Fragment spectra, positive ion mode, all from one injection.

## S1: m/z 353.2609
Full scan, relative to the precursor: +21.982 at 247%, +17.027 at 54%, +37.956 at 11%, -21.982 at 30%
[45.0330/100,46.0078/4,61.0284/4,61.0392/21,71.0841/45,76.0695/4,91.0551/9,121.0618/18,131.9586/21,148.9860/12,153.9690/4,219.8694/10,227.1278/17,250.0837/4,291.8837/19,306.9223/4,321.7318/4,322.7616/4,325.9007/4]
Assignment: Low-mass fragments fit 71.0841 C5H11+, 45.0330 C2H5O+. Retention time: 1404 s. Collision energy 20.

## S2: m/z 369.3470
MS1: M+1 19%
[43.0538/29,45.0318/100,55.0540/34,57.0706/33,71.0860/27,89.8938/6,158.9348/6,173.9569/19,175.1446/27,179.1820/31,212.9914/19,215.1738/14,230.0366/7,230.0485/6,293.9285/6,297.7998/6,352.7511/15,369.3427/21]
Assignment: Ranked ion formulas (unconfirmed): C22H45N2O2+, score 0.50. Top candidate: [M+H]+ of C22H44N2O2. Under C22H45N2O2+: fragment formulas: 215.1738 C11H23N2O2+, 175.1446 C8H19N2O2+, 71.0860 C5H11+, 57.0706 C4H9+, 55.0540 C4H7+, 45.0318 C2H5O+, 43.0538 C3H7+. Retention time: 1409 s. Collision energy 20.

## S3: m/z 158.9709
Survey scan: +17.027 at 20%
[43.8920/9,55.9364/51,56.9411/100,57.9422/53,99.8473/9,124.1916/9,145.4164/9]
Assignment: Reads as inorganic or metal-containing ion. Retention time: 1399 s. Collision energy 20.

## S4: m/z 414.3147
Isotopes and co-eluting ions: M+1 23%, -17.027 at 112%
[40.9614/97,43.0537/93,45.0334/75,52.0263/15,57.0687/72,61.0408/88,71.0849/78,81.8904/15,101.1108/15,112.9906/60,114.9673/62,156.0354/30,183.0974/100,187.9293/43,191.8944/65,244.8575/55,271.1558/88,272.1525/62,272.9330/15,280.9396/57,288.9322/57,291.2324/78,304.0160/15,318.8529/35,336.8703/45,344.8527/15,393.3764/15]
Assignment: Tentative composition C23H44NO5+. This ion alone may not settle the call. Some main peaks are unassigned, so the spectrum may be mixed. Retention time: 1400 s. Collision energy 20.

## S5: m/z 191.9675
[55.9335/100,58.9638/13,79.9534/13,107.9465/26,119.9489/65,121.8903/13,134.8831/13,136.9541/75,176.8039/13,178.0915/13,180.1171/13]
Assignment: Reads as inorganic or metal-containing ion. Retention time: 1398 s. Collision energy 20.

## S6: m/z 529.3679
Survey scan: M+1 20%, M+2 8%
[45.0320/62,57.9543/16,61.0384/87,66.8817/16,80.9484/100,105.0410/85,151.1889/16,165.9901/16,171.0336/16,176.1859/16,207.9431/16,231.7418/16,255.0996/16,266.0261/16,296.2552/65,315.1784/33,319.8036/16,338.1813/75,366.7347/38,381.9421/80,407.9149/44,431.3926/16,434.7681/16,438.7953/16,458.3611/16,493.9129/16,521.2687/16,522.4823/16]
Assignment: Losses from the precursor: H3PO4 to 431.3926. Low-mass fragments fit 45.0320 C2H5O+. Retention time: 1405 s. Collision energy 20.

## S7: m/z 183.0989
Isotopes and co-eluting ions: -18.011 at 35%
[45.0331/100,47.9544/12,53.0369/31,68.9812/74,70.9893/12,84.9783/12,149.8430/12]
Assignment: Tentative composition C10H15O3+. This scan alone may not settle the call. Retention time: 1404 s. Collision energy 20.
Peak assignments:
- m/z 45.0331 C2H5O+ (C8H10O2 lost)
- m/z 53.0369 C4H5+ (C6H10O3 lost)

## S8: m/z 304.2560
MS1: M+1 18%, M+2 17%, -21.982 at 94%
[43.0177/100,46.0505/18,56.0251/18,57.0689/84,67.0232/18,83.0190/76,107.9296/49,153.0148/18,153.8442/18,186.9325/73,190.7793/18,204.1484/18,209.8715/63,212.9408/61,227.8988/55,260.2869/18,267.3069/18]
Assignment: Tentative composition C18H35NNaO+. This ion alone may not settle the call. Some main peaks are unassigned, so the spectrum may be mixed. Retention time: 1398 s. Collision energy 20.

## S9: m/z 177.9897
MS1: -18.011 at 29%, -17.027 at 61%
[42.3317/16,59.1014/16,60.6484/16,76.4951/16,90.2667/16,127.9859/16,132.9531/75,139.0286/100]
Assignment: Reads as inorganic or metal-containing ion. This scan alone may not settle the call. Retention time: 1399 s. Collision energy 20.

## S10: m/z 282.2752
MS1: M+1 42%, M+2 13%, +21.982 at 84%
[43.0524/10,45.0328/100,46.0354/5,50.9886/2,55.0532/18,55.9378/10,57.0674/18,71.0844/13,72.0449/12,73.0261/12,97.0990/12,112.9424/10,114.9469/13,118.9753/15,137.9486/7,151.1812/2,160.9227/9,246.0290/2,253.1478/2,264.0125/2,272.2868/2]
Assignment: Tentative composition C18H36NO+. This scan alone may not settle the call. Retention time: 1403 s. Collision energy 20.
Peak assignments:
- m/z 43.0524 C3H7+
- m/z 45.0328 C2H5O+
- m/z 55.0532 C4H7+
- m/z 71.0844 C5H11+
- m/z 72.0449 C3H6NO+
- m/z 97.0990 C7H13+ (C11H23NO lost)

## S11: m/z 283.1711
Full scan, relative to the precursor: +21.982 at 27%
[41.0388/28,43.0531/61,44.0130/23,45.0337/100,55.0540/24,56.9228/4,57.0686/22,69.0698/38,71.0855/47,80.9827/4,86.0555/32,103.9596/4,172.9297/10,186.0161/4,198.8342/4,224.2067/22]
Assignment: C12H27O7+; most likely C12H26O7 as [M+H]+. No structure assigned. This scan alone may not settle the call. Retention time: 1411 s. Collision energy 20.
Peak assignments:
- m/z 41.0388 C3H5+
- m/z 43.0531 C3H7+
- m/z 45.0337 C2H5O+
- m/z 55.0540 C4H7+
- m/z 57.0686 C4H9+
- m/z 69.0698 C5H9+
- m/z 71.0855 C5H11+
- m/z 80.9827 HO5+
Possible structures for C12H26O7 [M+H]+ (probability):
- Hexaethylene glycol, OCCOCCOCCOCCOCCOCCO 0.35
- other 0.65

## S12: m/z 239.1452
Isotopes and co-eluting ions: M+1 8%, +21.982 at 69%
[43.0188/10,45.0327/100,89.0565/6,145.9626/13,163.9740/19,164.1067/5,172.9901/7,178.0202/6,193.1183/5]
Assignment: [M+H]+ of C10H22O6; best candidate, uncertain: pentaethylene glycol, OCCOCCOCCOCCOCCO. Likely class: Organooxygen compounds. This scan alone may not settle the call. Retention time: 1407 s. Collision energy 20.
Peak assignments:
- m/z 43.0188 C2H3O+ (C8H20O5 lost)
- m/z 45.0327 C2H5O+ (C8H18O5 lost)
Possible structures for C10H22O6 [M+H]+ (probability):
- pentaethylene glycol, OCCOCCOCCOCCOCCO 0.59
- other 0.41

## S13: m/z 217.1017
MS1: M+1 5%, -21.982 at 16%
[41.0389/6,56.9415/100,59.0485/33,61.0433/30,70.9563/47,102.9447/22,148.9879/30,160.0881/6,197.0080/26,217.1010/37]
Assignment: Reads as inorganic or metal-containing ion. This scan alone may not settle the call. Retention time: 1410 s. Collision energy 20.

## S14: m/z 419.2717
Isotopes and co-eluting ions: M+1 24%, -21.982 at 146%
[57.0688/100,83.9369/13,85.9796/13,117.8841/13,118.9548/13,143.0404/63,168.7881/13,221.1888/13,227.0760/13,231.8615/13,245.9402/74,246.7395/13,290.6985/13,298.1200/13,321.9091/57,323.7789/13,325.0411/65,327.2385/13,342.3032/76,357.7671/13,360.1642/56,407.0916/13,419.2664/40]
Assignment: Tentative composition C23H40NaO5+. This ion alone may not settle the call. Some main peaks are unassigned, so the spectrum may be mixed. Retention time: 1408 s. Collision energy 20.

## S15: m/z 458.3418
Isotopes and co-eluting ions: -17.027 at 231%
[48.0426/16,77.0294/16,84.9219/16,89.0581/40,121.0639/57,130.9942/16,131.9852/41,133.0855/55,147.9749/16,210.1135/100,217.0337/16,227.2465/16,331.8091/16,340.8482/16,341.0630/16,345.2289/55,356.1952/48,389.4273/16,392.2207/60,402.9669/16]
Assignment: Tentative composition C25H48NO6+. This ion alone may not settle the call. Retention time: 1411 s. Collision energy 20.
Peak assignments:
- m/z 121.0639 C8H9O+
- m/z 210.1135 C11H16NO3+
- m/z 345.2289 C18H33O6+ (C7H15N lost)

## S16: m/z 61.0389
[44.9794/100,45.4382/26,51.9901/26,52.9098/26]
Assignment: Tentative composition CH5N2O+. Some main peaks are unassigned, so the spectrum may be mixed. Retention time: 1396 s. Collision energy 20.

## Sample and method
Organism or sample type: Homo sapiens
MS platform: Bruker TIMS tof MS
Study design: Evaluates filter aided sample preparation (FASP) as a way to isolate both protein and metabolite fractions from one urine sample. Metabolite profiles of FASP filtrate and FASP residue (concentrate) are compared with untreated raw urine by LC-MS.
Extract: FASP filtrate
Material: urine
Run details: sample source: Urine; chromatography: Reversed phase; Bruker Intensity Solo 1.8 C18-2 (2.1 × 100 mm 1.8 μm 90 Å); factor: Metabolite peak Area
Study: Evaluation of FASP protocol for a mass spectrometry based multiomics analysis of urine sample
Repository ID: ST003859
